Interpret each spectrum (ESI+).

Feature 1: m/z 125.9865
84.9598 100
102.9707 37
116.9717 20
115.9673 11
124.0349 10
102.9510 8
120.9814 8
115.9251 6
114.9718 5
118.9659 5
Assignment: Likely inorganic or metal-containing ion. Retention time: 14.9 min.

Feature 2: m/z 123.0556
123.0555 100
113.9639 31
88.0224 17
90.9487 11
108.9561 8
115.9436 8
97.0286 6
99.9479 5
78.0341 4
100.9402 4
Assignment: Ion formula probably C6H7N2O+. Retention time: 14.9 min.

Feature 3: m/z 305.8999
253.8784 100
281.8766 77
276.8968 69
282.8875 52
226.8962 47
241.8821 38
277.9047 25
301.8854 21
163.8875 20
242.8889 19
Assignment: Likely inorganic or metal-containing ion. Retention time: 14.9 min.

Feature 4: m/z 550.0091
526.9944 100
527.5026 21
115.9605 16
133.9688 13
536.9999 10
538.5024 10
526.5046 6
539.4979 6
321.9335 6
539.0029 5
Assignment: Likely inorganic or metal-containing ion. A better scan would help confirm this. Retention time: 14.9 min.

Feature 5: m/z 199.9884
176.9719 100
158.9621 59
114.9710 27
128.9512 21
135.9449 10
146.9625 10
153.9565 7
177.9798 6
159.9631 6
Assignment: Likely inorganic or metal-containing ion. Retention time: 14.9 min.

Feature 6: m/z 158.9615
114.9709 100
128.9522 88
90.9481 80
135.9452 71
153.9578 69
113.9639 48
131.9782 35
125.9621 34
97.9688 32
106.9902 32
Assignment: Likely inorganic or metal-containing ion. Retention time: 15.0 min.

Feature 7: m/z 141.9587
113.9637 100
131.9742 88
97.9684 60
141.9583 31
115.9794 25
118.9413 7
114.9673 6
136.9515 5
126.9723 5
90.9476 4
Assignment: Likely inorganic or metal-containing ion. Retention time: 14.8 min.

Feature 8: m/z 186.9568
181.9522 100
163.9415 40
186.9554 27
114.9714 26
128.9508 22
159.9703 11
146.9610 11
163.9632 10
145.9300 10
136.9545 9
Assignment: Likely inorganic or metal-containing ion. Retention time: 14.9 min.

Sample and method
Organism or sample type: Mus musculus
MS platform: maXis
Preparation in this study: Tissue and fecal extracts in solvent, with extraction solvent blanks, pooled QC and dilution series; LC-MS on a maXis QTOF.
Sample metadata: treatment: control with PIC; material: small intestine
Project: CalTech murine model autism study
MassIVE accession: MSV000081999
